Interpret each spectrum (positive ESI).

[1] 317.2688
56.9245  68
57.0705  55 (C4H9+)
67.0548  54 (C5H7+)
69.0704  91 (C5H9+)
69.8924  50
70.9819  60
81.0699  100 (C6H9+)
85.0652  67 (C5H9O+)
93.0704  71 (C7H9+)
95.0858  81 (C7H11+)
97.1012  59 (C7H13+)
131.1422  62 (C8H19O+)
175.8673  69
253.1114  65
Interpretation: Likely formula C18H36O4 ([M+H]+, ion C18H37O4+). RT = 5.1 min

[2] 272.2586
57.0705  6 (C4H9+)
58.0657  13 (C3H8N+)
69.0703  1
71.0860  3 (C5H11+)
85.1013  2 (C6H13+)
86.0602  2 (C4H8NO+)
100.0758  5 (C5H10NO+)
102.0549  1
104.0708  19 (C4H10NO2+)
211.2054  1
212.2368  1
254.2482  28 (C16H32NO+)
272.2588  100 (C16H34NO2+ (precursor))
Interpretation: [M+H]+ of C16H33NO2; a weak lead is 2-(Dodecyldimethylammonio)acetate, CCCCCCCCCCCC[N+](C)(C)CC(=O)[O-] or something close to it. RT = 4.5 min.
Ranked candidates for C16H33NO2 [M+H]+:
2-(Dodecyldimethylammonio)acetate, CCCCCCCCCCCC[N+](C)(C)CC(=O)[O-], p=0.69
none of these, p=0.31

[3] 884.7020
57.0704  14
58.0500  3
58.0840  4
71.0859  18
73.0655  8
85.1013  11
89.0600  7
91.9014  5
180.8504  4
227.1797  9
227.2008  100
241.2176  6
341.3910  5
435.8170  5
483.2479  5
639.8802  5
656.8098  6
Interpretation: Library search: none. No formula scored well. By mass alone: 89.0600 C4H9O2+, 85.1013 C6H13+, 71.0859 C5H11+, 57.0704 C4H9+. RT = 7.7 min

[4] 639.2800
81.0336  8 (C5H5O+)
97.9764  6
107.0492  21 (C7H7O+)
121.0653  7 (C8H9O+)
133.0652  10 (C9H9O+)
153.8692  6
181.0496  78 (C9H9O4+)
341.1204  17 (C14H22NaO8+)
375.2383  8 (C19H35O7+)
639.2759  100 (C33H44NaO11+ (precursor))
Interpretation: Best ion formula, uncertain: C33H44NaO11+. Another ion of the same compound would help confirm this. RT = 3.5 min

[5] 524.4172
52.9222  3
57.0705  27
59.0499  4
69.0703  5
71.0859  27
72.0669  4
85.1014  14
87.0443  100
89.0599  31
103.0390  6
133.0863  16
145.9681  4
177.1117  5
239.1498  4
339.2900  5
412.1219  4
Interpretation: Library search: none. No formula scored well. By mass alone: 133.0863 C6H13O3+, 103.0390 C4H7O3+, 89.0599 C4H9O2+, 87.0443 C4H7O2+, 85.1014 C6H13+, 71.0859 C5H11+, 69.0703 C5H9+, 57.0705 C4H9+. RT = 6.3 min

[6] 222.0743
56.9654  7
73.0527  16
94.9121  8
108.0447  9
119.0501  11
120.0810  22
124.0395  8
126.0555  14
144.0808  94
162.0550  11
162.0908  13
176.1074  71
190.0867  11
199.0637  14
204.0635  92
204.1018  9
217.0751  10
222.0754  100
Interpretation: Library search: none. No formula scored well. Mass differences fit H2O to 204.0635. By mass alone: 144.0808 C10H10N+, 126.0555 C6H8NO2+, 124.0395 C6H6NO2+, 120.0810 C8H10N+, 108.0447 C6H6NO+. RT = 0.8 min

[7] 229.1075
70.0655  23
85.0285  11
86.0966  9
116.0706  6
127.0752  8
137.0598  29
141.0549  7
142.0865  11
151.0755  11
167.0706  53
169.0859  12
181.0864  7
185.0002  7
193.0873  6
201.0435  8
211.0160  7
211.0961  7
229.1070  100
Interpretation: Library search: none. No formula scored well. Mass differences fit H2O to 211.0961, 2 H2O to 193.0873, C2H4O2 to 169.0859. By mass alone: 167.0706 C9H11O3+, 141.0549 C7H9O3+, 127.0752 C7H11O2+, 86.0966 C5H12N+, 85.0285 C4H5O2+, 70.0655 C4H8N+. RT = 0.6 min

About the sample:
Organism: Homo sapiens
Mass spectrometer: Q Exactive
Preparation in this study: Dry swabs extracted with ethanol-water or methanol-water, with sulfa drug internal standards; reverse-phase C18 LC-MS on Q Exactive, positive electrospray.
Extract: ethanol-water (1:1)
Treatment: bacteriophage therapy with antibiotics
Time: day 25
Material: skin swab
Method: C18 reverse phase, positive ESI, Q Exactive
Clinical group: Staphylococcus aureus device infection
Project: Bacteriophage
